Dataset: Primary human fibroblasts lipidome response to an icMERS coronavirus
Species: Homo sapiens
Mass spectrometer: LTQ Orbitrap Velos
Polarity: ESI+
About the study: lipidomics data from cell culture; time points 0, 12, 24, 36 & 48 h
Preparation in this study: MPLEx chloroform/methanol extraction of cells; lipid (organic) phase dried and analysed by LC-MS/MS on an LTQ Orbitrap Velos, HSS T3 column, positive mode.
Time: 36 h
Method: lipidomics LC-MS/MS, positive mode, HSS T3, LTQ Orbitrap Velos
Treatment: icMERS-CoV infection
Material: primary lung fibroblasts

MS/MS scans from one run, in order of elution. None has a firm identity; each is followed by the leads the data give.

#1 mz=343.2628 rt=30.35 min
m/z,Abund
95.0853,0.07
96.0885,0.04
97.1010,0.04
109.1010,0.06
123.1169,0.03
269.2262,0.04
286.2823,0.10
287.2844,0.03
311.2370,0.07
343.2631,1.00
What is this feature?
Ion formula C23H35O2+; adduct and structure open.
Assigned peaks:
- 95.0853 C7H11+
- 97.1010 C7H13+
- 109.1010 C8H13+
- 123.1169 C9H15+
- 269.2262 C20H29+ (loss of C3H6O2)
- 311.2370 C22H31O+ (loss of CH4O)
- 343.2631 precursor

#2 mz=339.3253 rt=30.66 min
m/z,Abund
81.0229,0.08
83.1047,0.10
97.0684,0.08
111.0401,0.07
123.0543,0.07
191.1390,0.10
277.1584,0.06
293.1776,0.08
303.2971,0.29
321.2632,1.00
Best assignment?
Ion formula C22H43O2+; adduct and structure open. A better scan would help confirm this. Much of the strong signal is not assigned to this ion.

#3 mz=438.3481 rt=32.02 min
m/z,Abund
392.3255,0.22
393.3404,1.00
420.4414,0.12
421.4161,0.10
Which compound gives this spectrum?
Formula candidates: C28H44N3O+ 0.11. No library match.

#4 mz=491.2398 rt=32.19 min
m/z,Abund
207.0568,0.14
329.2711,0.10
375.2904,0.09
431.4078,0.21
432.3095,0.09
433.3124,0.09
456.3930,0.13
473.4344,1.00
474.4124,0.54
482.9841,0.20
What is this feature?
Best ion formula, uncertain: C28H36NaO6+. Much of the strong signal is not assigned to this ion.

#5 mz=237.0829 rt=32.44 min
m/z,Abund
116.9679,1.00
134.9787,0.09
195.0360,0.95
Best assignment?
Likely calcium adduct ion: CaC8H21O3S+.

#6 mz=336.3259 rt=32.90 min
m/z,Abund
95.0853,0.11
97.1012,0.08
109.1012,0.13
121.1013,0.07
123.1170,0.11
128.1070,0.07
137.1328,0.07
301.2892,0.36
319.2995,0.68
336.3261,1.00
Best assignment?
Tentatively the lipid FA 22:2 amide (C22H41NO, [M+H]+).
Assigned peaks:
- 95.0853 C7H11+
- 97.1012 C7H13+
- 109.1012 C8H13+
- 121.1013 C9H13+
- 123.1170 C9H15+
- 128.1070 C7H14NO+
- 137.1328 C10H17+
- 301.2892 C22H37+ (loss of H2O + NH3)
- 319.2995 C22H39O+ (loss of NH3)
- 336.3261 precursor

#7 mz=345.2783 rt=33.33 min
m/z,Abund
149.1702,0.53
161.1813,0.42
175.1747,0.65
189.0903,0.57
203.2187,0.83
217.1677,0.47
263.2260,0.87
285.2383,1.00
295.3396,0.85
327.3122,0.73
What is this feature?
Best ion formula, uncertain: C23H37O2+. A better scan would help confirm this. Much of the strong signal is not assigned to this ion.

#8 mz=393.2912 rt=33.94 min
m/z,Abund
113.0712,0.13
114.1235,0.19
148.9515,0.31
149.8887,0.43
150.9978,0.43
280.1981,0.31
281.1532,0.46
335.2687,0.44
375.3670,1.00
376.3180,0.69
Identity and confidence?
Small ions: 113.0712 C5H9N2O+. No confident formula. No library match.

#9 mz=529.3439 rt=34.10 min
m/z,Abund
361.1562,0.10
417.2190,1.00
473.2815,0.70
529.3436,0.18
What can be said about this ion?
Best ion formula, uncertain: C32H50O4P+.
Assigned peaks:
- 361.1562 C20H26O4P+
- 417.2190 C24H34O4P+
- 473.2815 C28H42O4P+ (loss of C4H8)
- 529.3436 precursor

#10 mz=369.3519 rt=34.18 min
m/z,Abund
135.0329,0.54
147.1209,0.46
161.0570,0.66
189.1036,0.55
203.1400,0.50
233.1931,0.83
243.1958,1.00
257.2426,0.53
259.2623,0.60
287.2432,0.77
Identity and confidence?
Ion formula C27H45+; adduct and structure open. A better scan would help confirm this. Much of the strong signal is not assigned to this ion.

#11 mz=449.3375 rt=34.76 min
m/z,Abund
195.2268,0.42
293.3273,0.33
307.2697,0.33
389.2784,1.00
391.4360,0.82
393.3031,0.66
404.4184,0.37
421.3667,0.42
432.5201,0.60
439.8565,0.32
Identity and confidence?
Best ion formula, uncertain: C26H45N2O4+. Much of the strong signal is not assigned to this ion.

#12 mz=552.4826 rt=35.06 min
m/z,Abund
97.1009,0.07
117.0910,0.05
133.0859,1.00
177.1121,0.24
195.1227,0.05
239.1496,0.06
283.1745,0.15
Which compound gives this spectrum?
Tentatively CCCCCCCCCCCCCCCCCCOCCOCCOCCOCCOCCOCCO or a related isomer (C30H62O7, [M+NH4]+).
Assigned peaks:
- 97.1009 C7H13+
- 117.0910 C6H13O2+
- 195.1227 C8H19O5+
- 239.1496 C10H23O6+
- 283.1745 C12H27O7+
Ranked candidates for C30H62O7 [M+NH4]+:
- CCCCCCCCCCCCCCCCCCOCCOCCOCCOCCOCCOCCO: 0.49
- none of these: 0.51

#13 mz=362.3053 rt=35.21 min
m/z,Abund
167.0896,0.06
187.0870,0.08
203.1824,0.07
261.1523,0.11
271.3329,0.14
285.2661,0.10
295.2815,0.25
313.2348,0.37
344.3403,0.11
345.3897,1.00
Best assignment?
Best ion formula, uncertain: C23H40NO2+. Much of the strong signal is not assigned to this ion.

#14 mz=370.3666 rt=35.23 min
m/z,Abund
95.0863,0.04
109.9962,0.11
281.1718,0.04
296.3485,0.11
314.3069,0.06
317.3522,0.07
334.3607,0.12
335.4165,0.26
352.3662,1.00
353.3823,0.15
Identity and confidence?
Best ion formula, uncertain: C23H48NO2+. A better scan would help confirm this. Much of the strong signal is not assigned to this ion.

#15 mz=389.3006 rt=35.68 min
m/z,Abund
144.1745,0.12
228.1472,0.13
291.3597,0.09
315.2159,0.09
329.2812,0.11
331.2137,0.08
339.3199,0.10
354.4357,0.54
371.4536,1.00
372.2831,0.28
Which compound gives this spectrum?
Small ions: 144.1745 C9H22N+. No confident formula. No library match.
